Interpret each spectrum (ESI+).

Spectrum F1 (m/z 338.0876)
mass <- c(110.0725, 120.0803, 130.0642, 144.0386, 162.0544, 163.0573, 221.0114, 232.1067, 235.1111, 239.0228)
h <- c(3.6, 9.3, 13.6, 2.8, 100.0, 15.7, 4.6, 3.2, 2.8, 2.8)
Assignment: C15H16NO8+; most likely C15H15NO8 as [M+H]+. No structure assigned. Likely class: Organooxygen compounds. Retention 105 s.
Peak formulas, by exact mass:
162.0544 C9H8NO2+
130.0642 C9H8N+
120.0803 C8H10N+

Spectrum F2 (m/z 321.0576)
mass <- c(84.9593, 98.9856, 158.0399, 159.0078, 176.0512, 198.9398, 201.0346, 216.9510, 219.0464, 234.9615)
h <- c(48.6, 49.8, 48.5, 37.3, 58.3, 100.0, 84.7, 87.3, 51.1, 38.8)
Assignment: Unknown. Retention 16 s.

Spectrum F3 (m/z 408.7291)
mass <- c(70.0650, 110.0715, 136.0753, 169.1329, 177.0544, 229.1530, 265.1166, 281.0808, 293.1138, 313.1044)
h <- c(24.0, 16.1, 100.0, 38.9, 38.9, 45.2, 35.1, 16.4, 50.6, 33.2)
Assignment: Fragments with one fitting formula: 136.0753 C8H10NO+, 70.0650 C4H8N+. Possible markers: 136.0753 (tyrosine immonium), 70.0650 (proline immonium). Retention 242 s.

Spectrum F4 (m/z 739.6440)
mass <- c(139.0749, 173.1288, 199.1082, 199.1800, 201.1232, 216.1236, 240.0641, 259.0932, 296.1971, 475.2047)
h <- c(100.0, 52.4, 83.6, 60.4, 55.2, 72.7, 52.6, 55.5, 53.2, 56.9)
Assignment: Unassigned. Retention 214 s.

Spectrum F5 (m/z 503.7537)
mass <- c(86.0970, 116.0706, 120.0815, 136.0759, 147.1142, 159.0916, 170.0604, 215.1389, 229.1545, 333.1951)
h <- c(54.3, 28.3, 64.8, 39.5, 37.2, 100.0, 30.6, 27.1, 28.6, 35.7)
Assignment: Fragments with one fitting formula: 159.0916 C10H11N2+, 136.0759 C8H10NO+, 116.0706 C5H10NO2+, 86.0970 C5H12N+. Possible markers: 159.0916 (tryptophan immonium), 136.0759 (tyrosine immonium), 86.0970 (leucine or isoleucine immonium). Retention 227 s.

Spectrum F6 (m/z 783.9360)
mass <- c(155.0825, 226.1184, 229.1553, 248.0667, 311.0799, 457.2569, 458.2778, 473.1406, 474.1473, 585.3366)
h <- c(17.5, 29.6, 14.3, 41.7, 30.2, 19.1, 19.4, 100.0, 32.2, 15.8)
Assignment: No confident match or formula. Retention 242 s.

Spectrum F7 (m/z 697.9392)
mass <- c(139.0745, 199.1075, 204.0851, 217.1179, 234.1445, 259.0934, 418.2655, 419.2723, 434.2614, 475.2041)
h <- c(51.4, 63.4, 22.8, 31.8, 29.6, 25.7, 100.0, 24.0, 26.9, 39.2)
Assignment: Unknown. Retention 137 s.

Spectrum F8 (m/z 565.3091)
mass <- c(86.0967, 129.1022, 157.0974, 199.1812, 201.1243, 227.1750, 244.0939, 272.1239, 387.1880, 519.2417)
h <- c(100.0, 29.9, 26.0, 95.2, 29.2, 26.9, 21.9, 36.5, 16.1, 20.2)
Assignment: Fragments with one fitting formula: 129.1022 C6H13N2O+, 86.0967 C5H12N+. Possible markers: 86.0967 (leucine or isoleucine immonium). Retention 200 s.

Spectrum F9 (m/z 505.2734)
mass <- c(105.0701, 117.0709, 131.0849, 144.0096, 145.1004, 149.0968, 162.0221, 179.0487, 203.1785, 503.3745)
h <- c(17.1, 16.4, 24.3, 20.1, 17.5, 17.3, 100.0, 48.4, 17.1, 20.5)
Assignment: Tentative composition C27H41N2O5S+. Retention 356 s.
Peak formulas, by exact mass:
203.1785 C15H23+
162.0221 C5H8NO3S+
149.0968 C10H13O+
145.1004 C11H13+
131.0849 C10H11+
105.0701 C8H9+

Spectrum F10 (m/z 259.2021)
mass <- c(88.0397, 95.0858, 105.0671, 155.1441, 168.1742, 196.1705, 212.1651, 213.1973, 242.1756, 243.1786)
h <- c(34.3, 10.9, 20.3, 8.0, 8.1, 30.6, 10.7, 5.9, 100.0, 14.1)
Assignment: C13H27N2O3+; most likely C13H26N2O3 as [M+H]+. No structure assigned. This scan alone may not settle the call. Retention 270 s.
Chance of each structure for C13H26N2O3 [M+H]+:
10% CCCCCCCCCC(=O)NCC(N)C(=O)O (in silico)
5% CCCCCCCCCC(=O)NC(CN)C(=O)O (in silico)
85% not listed
Peak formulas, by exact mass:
242.1756 C13H24NO3+ (NH3 lost)
212.1651 C12H22NO2+ (CH5NO lost)
168.1742 C11H22N+ (C2H5NO3 lost)
95.0858 C7H11+
88.0397 C3H6NO2+

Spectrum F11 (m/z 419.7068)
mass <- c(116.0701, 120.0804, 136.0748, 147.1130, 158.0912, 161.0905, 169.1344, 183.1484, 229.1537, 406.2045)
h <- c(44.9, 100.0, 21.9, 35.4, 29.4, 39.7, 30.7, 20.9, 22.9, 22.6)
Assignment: Fragments with one fitting formula: 147.1130 C6H15N2O2+, 120.0804 C8H10N+, 116.0701 C5H10NO2+. Possible markers: 120.0804 (phenylalanine immonium). Retention 157 s.

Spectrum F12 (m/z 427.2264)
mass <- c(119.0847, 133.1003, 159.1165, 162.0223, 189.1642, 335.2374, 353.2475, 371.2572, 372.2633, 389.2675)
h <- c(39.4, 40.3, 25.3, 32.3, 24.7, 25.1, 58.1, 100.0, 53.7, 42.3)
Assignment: Fragments with one fitting formula: 159.1165 C12H15+, 133.1003 C10H13+, 119.0847 C9H11+. Retention 316 s.

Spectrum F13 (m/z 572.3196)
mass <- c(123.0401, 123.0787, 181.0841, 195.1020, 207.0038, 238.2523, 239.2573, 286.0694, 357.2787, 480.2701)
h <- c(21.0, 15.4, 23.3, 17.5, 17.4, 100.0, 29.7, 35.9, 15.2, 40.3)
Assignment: Unknown. Retention 363 s.

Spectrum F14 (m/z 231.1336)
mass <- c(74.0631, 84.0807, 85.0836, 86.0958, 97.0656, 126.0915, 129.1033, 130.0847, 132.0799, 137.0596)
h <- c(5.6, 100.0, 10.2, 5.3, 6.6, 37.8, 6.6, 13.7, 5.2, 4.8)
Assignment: Likely N,N'-Diacetyl-lysine, CC(=O)NCCCCC(NC(C)=O)C(=O)O (C10H18N2O4, [M+H]+). Retention 47 s.
Chance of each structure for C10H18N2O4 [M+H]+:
71% N,N'-Diacetyl-lysine, CC(=O)NCCCCC(NC(C)=O)C(=O)O
29% not listed
Peak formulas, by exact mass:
137.0596 C8H9O2+ (C2H10N2O2 lost)
132.0799 C9H10N+ (CH9NO4 lost)
126.0915 C7H12NO+
97.0656 C6H9O+
86.0958 C5H12N+
84.0807 C5H10N+

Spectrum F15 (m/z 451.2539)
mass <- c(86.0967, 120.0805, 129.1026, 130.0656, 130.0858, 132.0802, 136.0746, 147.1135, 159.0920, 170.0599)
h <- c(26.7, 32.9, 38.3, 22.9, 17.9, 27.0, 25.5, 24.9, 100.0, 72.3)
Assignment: Fragments with one fitting formula: 159.0920 C10H11N2+, 132.0802 C9H10N+, 130.0656 C9H8N+, 129.1026 C6H13N2O+, 120.0805 C8H10N+, 86.0967 C5H12N+. Possible markers: 159.0920 (tryptophan immonium), 130.0656 (indole methylene), 120.0805 (phenylalanine immonium). Retention 178 s.

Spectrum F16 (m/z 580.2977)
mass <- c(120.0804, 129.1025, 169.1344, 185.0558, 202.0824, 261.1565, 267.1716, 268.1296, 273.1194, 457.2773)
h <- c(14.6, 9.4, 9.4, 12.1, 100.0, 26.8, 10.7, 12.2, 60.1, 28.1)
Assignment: Fragments with one fitting formula: 129.1025 C6H13N2O+, 120.0804 C8H10N+. Retention 182 s.

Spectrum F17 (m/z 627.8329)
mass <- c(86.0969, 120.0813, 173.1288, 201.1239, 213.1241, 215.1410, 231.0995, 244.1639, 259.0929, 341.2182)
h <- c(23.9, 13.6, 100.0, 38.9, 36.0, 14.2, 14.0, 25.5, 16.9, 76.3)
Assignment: Fragments with one fitting formula: 120.0813 C8H10N+, 86.0969 C5H12N+. Possible markers: 86.0969 (leucine or isoleucine immonium). Retention 193 s.

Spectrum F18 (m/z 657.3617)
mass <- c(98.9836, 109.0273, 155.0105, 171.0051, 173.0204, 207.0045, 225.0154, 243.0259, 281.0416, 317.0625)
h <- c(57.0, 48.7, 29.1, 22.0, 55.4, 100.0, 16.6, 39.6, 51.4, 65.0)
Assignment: Unknown. Retention 414 s.

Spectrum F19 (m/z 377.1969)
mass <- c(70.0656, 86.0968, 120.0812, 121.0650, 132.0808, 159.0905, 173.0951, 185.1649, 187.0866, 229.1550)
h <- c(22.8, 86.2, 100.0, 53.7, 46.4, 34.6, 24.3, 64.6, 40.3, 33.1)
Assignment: Fragments with one fitting formula: 132.0808 C9H10N+, 121.0650 C8H9O+, 120.0812 C8H10N+, 86.0968 C5H12N+, 70.0656 C4H8N+. Possible markers: 120.0812 (phenylalanine immonium), 86.0968 (leucine or isoleucine immonium), 70.0656 (proline immonium). Retention 219 s.

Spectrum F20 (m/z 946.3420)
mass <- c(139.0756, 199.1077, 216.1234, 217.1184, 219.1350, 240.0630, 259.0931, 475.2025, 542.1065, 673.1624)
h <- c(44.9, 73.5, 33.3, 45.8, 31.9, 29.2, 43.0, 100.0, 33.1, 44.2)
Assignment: Fragments with one fitting formula: 139.0756 C8H11O2+. Retention 155 s.

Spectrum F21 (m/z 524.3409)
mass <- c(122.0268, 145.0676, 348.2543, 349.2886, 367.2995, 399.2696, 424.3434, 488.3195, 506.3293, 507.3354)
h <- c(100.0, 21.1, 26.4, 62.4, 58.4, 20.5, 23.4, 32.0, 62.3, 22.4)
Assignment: C29H50NO5S+; most likely C29H49NO5S as [M+H]+. No structure assigned. Retention 316 s.
Peak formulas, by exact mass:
506.3293 C29H48NO4S+ (H2O lost)
488.3195 C29H46NO3S+ (2 H2O lost)
424.3434 C25H46NO4+ (C4H4OS lost)
399.2696 C26H39OS+
367.2995 C26H39O+
349.2886 C26H37+
348.2543 C21H34NO3+
145.0676 C7H13OS+
122.0268 C3H8NO2S+

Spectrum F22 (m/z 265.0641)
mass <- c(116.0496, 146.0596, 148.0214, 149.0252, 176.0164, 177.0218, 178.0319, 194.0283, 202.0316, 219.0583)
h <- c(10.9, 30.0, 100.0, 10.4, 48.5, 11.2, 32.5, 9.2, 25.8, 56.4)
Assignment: C12H13N2O3S+; most likely C12H12N2O3S as [M+H]+. No structure assigned. This scan alone may not settle the call. Retention 155 s.
Chance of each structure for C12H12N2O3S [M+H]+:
7% NC(CSc1cc(O)cc2cccnc12)C(=O)O (in silico)
4% NC(CSc1cc[n+]([O-])c2ccccc12)C(=O)O
3% NC(CSc1[nH]c2ccccc2c1C=O)C(=O)O (in silico)
86% not listed
Peak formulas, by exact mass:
219.0583 C11H11N2OS+ (CH2O2 lost)
202.0316 C11H8NOS+ (CH5NO2 lost)
178.0319 C9H8NOS+ (C3H5NO2 lost)
176.0164 C9H6NOS+ (C3H7NO2 lost)
148.0214 C8H6NS+
146.0596 C9H8NO+
116.0496 C8H6N+

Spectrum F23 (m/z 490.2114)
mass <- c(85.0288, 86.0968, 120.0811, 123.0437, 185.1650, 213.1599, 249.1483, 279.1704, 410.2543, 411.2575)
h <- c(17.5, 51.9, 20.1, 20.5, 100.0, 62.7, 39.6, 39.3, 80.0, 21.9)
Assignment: Neutral losses: SO3 to 410.2543. Fragments with one fitting formula: 123.0437 C7H7O2+, 120.0811 C8H10N+, 86.0968 C5H12N+, 85.0288 C4H5O2+. Possible markers: 120.0811 (phenylalanine immonium). Retention 252 s.

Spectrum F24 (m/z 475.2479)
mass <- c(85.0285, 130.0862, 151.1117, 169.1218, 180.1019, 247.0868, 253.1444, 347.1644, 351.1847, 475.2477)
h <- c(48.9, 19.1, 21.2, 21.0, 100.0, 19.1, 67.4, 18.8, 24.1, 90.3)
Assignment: Fragments with one fitting formula: 151.1117 C10H15O+, 130.0862 C6H12NO2+, 85.0285 C4H5O2+. Retention 253 s.

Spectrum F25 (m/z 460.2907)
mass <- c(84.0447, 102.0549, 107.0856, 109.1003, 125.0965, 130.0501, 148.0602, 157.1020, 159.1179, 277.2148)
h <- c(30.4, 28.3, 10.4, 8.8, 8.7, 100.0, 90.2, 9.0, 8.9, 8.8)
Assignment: C23H42NO8+; most likely C23H41NO8 as [M+H]+. No structure assigned. Retention 268 s.
Peak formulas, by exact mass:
277.2148 C18H29O2+
148.0602 C5H10NO4+
130.0501 C5H8NO3+
125.0965 C8H13O+
109.1003 C8H13+
107.0856 C8H11+
102.0549 C4H8NO2+
84.0447 C4H6NO+

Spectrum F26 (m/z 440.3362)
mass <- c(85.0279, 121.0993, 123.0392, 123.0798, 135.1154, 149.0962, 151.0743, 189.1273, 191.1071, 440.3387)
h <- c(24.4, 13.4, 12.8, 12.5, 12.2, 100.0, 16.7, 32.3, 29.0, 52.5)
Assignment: Tentative composition C25H46NO5+. Retention 353 s.
Peak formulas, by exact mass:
440.3387 precursor
191.1071 C12H15O2+
189.1273 C13H17O+
151.0743 C9H11O2+
149.0962 C10H13O+
123.0798 C8H11O+
85.0279 C4H5O2+

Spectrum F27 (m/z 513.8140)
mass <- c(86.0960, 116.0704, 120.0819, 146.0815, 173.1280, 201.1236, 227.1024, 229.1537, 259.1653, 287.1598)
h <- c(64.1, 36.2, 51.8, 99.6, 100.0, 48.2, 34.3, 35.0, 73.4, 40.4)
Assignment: Fragments with one fitting formula: 146.0815 C6H12NO3+, 116.0704 C5H10NO2+, 86.0960 C5H12N+. Possible markers: 86.0960 (leucine or isoleucine immonium). Retention 209 s.

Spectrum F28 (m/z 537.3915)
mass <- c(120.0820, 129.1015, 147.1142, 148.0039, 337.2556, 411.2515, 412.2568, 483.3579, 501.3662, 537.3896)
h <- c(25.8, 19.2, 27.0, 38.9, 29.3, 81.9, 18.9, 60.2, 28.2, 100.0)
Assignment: Tentative composition C30H53N2O6+. This scan alone may not settle the call. Retention 269 s.

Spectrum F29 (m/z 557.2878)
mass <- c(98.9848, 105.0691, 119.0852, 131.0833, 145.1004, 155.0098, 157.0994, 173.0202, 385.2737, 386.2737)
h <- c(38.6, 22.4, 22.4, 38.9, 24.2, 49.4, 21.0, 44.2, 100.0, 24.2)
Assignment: Tentatively the lipid LPG 22:6 (C28H45O9P, [M+H]+). Retention 389 s.
Peak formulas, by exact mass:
385.2737 C25H37O3+
173.0202 C3H10O6P+
155.0098 C3H8O5P+
145.1004 C11H13+
119.0852 C9H11+
105.0691 C8H9+
98.9848 H4O4P+

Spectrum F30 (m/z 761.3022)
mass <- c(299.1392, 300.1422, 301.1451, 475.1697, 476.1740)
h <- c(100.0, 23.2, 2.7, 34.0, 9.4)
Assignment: [M+H]+ of C39H44N4O12; a weak lead is Bilirubin glucuronide, C=CC1=C(C)C(=Cc2[nH]c(Cc3[nH]c(C=C4NC(=O)C(C)=C4C=C)c(C)c3CCC(=O)O)c(CCC(=O)OC3OC(C(=O)O)C(O)C(O)C3O)c2C)NC1=O or something close to it. Retention 336 s.
Chance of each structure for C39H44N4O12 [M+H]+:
23% Bilirubin glucuronide, C=CC1=C(C)C(=Cc2[nH]c(Cc3[nH]c(C=C4NC(=O)C(C)=C4C=C)c(C)c3CCC(=O)O)c(CCC(=O)OC3OC(C(=O)O)C(O)C(O)C3O)c2C)NC1=O
21% mono(glucosyluronic acid)bilirubin, C=CC1=C(C)C(=Cc2[nH]c(Cc3[nH]c(C=C4NC(=O)C(C)=C4C=C)c(C)c3CCC(=O)OC3OC(C(=O)O)C(O)C(O)C3O)c(CCC(=O)O)c2C)NC1=O
3% C=CC1=C(C)C(=Cc2[nH]c(Cc3[nH]c(C=C4NC(=O)C(C)=C4C=C)c(C)c3CCC(=O)O)c(CCC(=O)OC3C(O)C(O)OC(C(=O)O)C3O)c2C)NC1=O
3% C=CC1=C(C)C(=Cc2[nH]c(Cc3[nH]c(C=C4NC(=O)C(C)=C4C=C)c(C)c3CCC(=O)O)c(CCC(=O)OC3C(O)OC(C(=O)O)C(O)C3O)c2C)NC1=O
50% not listed
Peak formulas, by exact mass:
475.1697 C23H27N2O9+
299.1392 C17H19N2O3+

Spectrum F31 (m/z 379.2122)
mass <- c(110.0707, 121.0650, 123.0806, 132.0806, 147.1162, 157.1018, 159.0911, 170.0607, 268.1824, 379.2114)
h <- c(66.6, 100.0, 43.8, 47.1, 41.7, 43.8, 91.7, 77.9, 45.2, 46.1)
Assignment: Fragments with one fitting formula: 159.0911 C10H11N2+, 147.1162 C11H15+, 132.0806 C9H10N+, 123.0806 C8H11O+, 121.0650 C8H9O+, 110.0707 C5H8N3+. Possible markers: 159.0911 (tryptophan immonium), 110.0707 (histidine immonium). Retention 228 s.

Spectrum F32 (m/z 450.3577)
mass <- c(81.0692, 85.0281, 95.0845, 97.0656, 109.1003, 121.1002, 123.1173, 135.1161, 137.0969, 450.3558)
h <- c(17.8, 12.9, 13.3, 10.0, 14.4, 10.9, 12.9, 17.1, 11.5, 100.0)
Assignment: Ion formula C27H48NO4+; adduct and structure open. Retention 399 s.

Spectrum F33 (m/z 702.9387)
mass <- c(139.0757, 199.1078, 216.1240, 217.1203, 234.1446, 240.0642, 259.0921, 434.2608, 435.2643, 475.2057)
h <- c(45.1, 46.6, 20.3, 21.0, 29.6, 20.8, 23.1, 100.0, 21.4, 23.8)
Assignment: Fragments with one fitting formula: 139.0757 C8H11O2+. Retention 140 s.

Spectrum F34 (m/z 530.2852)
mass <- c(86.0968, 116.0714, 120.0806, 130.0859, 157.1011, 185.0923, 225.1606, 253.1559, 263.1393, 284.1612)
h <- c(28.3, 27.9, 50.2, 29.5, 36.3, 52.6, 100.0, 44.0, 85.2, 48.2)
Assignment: Fragments with one fitting formula: 157.1011 C12H13+, 130.0859 C6H12NO2+, 120.0806 C8H10N+, 86.0968 C5H12N+. Possible markers: 120.0806 (phenylalanine immonium), 86.0968 (leucine or isoleucine immonium). Retention 216 s.

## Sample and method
Source: Mus musculus
Mass spectrometer: maXis
Preparation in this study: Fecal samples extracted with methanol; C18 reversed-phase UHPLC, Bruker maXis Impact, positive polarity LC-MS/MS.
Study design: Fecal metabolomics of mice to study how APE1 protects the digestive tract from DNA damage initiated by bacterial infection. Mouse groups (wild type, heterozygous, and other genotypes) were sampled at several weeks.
This injection: method: C18 RP-UHPLC, positive mode, maXis Impact; extract: methanol; material: feces
Project: SEED Mouse Fecal
